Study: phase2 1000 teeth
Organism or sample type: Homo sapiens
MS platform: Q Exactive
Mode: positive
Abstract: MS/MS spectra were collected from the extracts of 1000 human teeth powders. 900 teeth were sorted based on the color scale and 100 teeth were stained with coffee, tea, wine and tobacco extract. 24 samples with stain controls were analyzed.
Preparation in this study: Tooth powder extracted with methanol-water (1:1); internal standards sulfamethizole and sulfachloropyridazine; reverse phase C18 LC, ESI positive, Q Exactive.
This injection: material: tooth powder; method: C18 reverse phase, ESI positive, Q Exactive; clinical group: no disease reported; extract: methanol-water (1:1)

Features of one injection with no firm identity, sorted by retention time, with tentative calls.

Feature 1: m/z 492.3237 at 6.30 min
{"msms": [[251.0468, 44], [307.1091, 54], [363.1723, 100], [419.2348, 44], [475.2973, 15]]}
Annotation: Tentatively bis(2,4-ditert-butylphenyl) hydrogen phosphate, CC(C)(C)c1ccc(OP(=O)(O)Oc2ccc(C(C)(C)C)cc2C(C)(C)C)c(C(C)(C)C)c1 (C28H43O4P, [M+NH4]+). (p = 0.64).
Assigned peaks: m/z 475.2973 C28H44O4P+ (NH3 lost); m/z 419.2348 C24H36O4P+ (C4H11N lost); m/z 363.1723 C20H28O4P+; m/z 307.1091 C16H20O4P+; m/z 251.0468 C12H12O4P+
Chance of each structure for C28H43O4P [M+NH4]+: bis(2,4-ditert-butylphenyl) hydrogen phosphate, CC(C)(C)c1ccc(OP(=O)(O)Oc2ccc(C(C)(C)C)cc2C(C)(C)C)c(C(C)(C)C)c1: 64%; bis(2,6-ditert-butylphenyl) hydrogen phosphate, CC(C)(C)c1cccc(C(C)(C)C)c1OP(=O)(O)Oc1c(C(C)(C)C)cccc1C(C)(C)C: 4%; bis(3,5-ditert-butylphenyl) hydrogen phosphate, CC(C)(C)c1cc(OP(=O)(O)Oc2cc(C(C)(C)C)cc(C(C)(C)C)c2)cc(C(C)(C)C)c1: 3%; not listed: 29%

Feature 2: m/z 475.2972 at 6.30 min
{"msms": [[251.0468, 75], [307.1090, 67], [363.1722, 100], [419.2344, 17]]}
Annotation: Tentatively bis(2,4-ditert-butylphenyl) hydrogen phosphate, CC(C)(C)c1ccc(OP(=O)(O)Oc2ccc(C(C)(C)C)cc2C(C)(C)C)c(C(C)(C)C)c1 (C28H43O4P, [M+H]+). (p = 0.51).
Assigned peaks: m/z 419.2344 C24H36O4P+ (C4H8 lost); m/z 363.1722 C20H28O4P+; m/z 307.1090 C16H20O4P+; m/z 251.0468 C12H12O4P+
Chance of each structure for C28H43O4P [M+H]+: bis(2,4-ditert-butylphenyl) hydrogen phosphate, CC(C)(C)c1ccc(OP(=O)(O)Oc2ccc(C(C)(C)C)cc2C(C)(C)C)c(C(C)(C)C)c1: 51%; not listed: 49%

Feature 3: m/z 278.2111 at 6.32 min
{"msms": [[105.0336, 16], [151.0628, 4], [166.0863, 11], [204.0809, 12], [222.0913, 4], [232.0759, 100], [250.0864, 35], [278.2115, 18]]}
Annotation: The ion is C17H28NO2+. A better scan would help confirm this. Some main peaks are unassigned, so the spectrum may be mixed.

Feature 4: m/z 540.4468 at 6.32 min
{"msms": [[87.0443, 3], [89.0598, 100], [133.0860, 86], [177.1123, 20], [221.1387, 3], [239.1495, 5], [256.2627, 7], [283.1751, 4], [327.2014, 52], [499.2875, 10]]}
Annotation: Tentatively CCCCCCCCCCCCCCOCCOCCOCCOCCOCCOCCOCCO or a related isomer (C28H58O8, [M+NH4]+). (p = 0.60).
Assigned peaks: m/z 327.2014 C14H31O8+; m/z 256.2627 C16H34NO+; m/z 239.1495 C10H23O6+
Chance of each structure for C28H58O8 [M+NH4]+: CCCCCCCCCCCCCCOCCOCCOCCOCCOCCOCCOCCO: 60%; not listed: 40%

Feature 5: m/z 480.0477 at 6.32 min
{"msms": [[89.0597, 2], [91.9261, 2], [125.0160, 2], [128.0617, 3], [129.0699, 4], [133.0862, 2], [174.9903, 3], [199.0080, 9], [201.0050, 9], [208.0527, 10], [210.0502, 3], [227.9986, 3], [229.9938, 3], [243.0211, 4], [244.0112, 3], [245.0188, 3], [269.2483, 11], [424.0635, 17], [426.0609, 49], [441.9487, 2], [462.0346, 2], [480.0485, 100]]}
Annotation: Likely metal adduct ion. (p = 0.51)

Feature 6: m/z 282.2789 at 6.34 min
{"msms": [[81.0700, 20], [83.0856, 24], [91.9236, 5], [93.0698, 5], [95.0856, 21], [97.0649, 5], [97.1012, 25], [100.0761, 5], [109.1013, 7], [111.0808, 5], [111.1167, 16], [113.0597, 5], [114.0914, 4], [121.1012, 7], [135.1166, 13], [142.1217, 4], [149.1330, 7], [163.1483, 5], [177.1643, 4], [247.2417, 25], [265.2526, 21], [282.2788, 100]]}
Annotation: A weak lead: FA 18:1 amide, C18H35NO, [M+H]+. (p = 0.51).
Assigned peaks: m/z 282.2788 C18H36NO+ precursor; m/z 265.2526 C18H33O+ (NH3 lost); m/z 247.2417 C18H31+ (H2O + NH3 lost); m/z 149.1330 C11H17+; m/z 135.1166 C10H15+; m/z 121.1012 C9H13+; m/z 114.0914 C6H12NO+; m/z 111.1167 C8H15+; m/z 111.0808 C7H11O+; m/z 109.1013 C8H13+; m/z 100.0761 C5H10NO+; m/z 97.1012 C7H13+; m/z 97.0649 C6H9O+; m/z 95.0856 C7H11+; m/z 93.0698 C7H9+; m/z 83.0856 C6H11+; m/z 81.0700 C6H9+

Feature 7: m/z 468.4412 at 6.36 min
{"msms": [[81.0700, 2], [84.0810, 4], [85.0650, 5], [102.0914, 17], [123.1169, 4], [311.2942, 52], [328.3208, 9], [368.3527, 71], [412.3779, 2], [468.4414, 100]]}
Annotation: [M+H]+ of C29H57NO3; probably CCCCCCCCCCCCCCCCCC(=O)OCCN1C(C)(C)CC(O)CC1(C)C or a near isomer. (p = 0.71).
Assigned peaks: m/z 468.4414 C29H58NO3+ precursor; m/z 368.3527 C23H46NO2+; m/z 328.3208 C20H42NO2+; m/z 311.2942 C20H39O2+; m/z 123.1169 C9H15+; m/z 102.0914 C5H12NO+; m/z 85.0650 C5H9O+; m/z 84.0810 C5H10N+
Chance of each structure for C29H57NO3 [M+H]+: CCCCCCCCCCCCCCCCCC(=O)OCCN1C(C)(C)CC(O)CC1(C)C: 71%; not listed: 29%

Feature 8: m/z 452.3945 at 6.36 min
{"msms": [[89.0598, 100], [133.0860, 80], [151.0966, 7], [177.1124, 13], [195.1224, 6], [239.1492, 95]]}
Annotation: [M+NH4]+ of C24H50O6; probably CCCCCCCCCCCCCCOCCOCCOCCOCCOCCO or a near isomer. Likely class: Organooxygen compounds. (p = 0.75).
Assigned peaks: m/z 239.1492 C10H23O6+; m/z 195.1224 C8H19O5+; m/z 151.0966 C6H15O4+
Chance of each structure for C24H50O6 [M+NH4]+: CCCCCCCCCCCCCCOCCOCCOCCOCCOCCO: 75%; not listed: 25%

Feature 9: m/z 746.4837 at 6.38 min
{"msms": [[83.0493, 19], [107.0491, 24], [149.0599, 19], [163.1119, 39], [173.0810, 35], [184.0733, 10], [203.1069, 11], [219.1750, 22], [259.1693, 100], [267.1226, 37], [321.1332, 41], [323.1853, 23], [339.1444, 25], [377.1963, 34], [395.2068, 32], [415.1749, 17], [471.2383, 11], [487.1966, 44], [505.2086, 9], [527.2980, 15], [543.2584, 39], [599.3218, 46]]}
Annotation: Likely formula C42H64O10 ([M+NH4]+, ion C42H68NO10+). (p = 0.88).
Assigned peaks: m/z 505.2086 C26H33O10+; m/z 471.2383 C27H35O7+; m/z 415.1749 C23H27O7+; m/z 395.2068 C21H31O7+; m/z 377.1963 C21H29O6+; m/z 339.1444 C17H23O7+; m/z 323.1853 C18H27O5+; m/z 321.1332 C17H21O6+; m/z 267.1226 C14H19O5+; m/z 259.1693 C17H23O2+; m/z 219.1750 C15H23O+; m/z 203.1069 C13H15O2+; m/z 173.0810 C8H13O4+; m/z 163.1119 C11H15O+; m/z 149.0599 C9H9O2+; m/z 107.0491 C7H7O+; m/z 83.0493 C5H7O+
Chance of each structure for C42H64O10 [M+NH4]+: CC(C)(C)c1cc(CCC(=O)OCC(CO)(COC(=O)CCO)COC(=O)CCc2cc(C(C)(C)C)c(O)c(C(C)(C)C)c2)cc(C(C)(C)C)c1O (in silico): 6%; CC(C)(C)c1cc(CCC(=O)OCC(CO)(COCCC(=O)O)COC(=O)CCc2cc(C(C)(C)C)c(O)c(C(C)(C)C)c2)cc(C(C)(C)C)c1O (in silico): 6%; not listed: 88%

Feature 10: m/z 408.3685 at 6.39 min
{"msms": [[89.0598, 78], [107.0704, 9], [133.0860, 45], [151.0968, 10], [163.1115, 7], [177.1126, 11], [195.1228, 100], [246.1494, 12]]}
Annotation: Tentatively 2-[2-[2-(2-tetradecoxyethoxy)ethoxy]ethoxy]ethanol, CCCCCCCCCCCCCCOCCOCCOCCOCCO or a related isomer (C22H46O5, [M+NH4]+). (p = 0.63).
Assigned peaks: m/z 195.1228 C8H19O5+; m/z 163.1115 C11H15O+; m/z 151.0968 C6H15O4+; m/z 107.0704 C4H11O3+
Chance of each structure for C22H46O5 [M+NH4]+: 2-[2-[2-(2-tetradecoxyethoxy)ethoxy]ethoxy]ethanol, CCCCCCCCCCCCCCOCCOCCOCCOCCO: 63%; not listed: 37%

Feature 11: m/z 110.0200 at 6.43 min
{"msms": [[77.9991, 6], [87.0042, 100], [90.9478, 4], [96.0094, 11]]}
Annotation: Likely magnesium adduct ion: MgC2H4N3O+. (p = 0.92)

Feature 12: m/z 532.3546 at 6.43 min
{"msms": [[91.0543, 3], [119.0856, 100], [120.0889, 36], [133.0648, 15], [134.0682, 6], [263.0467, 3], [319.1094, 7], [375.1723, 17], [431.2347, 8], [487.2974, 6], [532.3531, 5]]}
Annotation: Tentative composition C31H48NO6+. What was isolated is the M+2 isotope of that ion. (p = 0.55)

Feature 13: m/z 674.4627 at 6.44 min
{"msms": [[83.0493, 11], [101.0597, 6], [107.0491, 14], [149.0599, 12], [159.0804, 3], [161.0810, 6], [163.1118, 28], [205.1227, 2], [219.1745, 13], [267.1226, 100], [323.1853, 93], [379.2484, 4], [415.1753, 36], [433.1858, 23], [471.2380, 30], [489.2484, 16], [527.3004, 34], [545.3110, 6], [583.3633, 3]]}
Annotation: Likely CC(C)(C)c1cc(CCC(=O)OCC(CO)(CO)COC(=O)CCc2cc(C(C)(C)C)c(O)c(C(C)(C)C)c2)cc(C(C)(C)C)c1O (C39H60O8, [M+NH4]+). (p = 0.77).
Assigned peaks: m/z 545.3110 C31H45O8+; m/z 489.2484 C27H37O8+; m/z 433.1858 C23H29O8+; m/z 379.2484 C22H35O5+; m/z 323.1853 C18H27O5+; m/z 267.1226 C14H19O5+; m/z 219.1745 C15H23O+ (*Cc1cc(C(C)(C)C)c(O)c(C(C)(C)C)c1); m/z 163.1118 C11H15O+; m/z 161.0810 C7H13O4+; m/z 149.0599 C9H9O2+; m/z 107.0491 C7H7O+ hydroxybenzyl; m/z 101.0597 C5H9O2+; m/z 83.0493 C5H7O+
Chance of each structure for C39H60O8 [M+NH4]+: CC(C)(C)c1cc(CCC(=O)OCC(CO)(CO)COC(=O)CCc2cc(C(C)(C)C)c(O)c(C(C)(C)C)c2)cc(C(C)(C)C)c1O: 77%; not listed: 23%

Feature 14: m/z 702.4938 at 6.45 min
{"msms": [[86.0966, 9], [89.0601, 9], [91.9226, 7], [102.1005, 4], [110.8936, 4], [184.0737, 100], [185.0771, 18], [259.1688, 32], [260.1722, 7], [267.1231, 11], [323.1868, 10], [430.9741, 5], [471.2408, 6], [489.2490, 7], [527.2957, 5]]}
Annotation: Fragments with one fitting formula: 89.0601 C4H9O2+, 86.0966 C5H12N+.

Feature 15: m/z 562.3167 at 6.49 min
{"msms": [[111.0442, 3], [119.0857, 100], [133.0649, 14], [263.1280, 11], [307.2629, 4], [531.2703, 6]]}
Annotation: Tentative formulas, best first: C34H44NO6+ (score 0.76, explains 93%). If C34H44NO6+: assigned ions: 307.2629 C20H35O2+, 263.1280 C15H19O4+, 133.0649 C9H9O+, 119.0857 C9H11+.
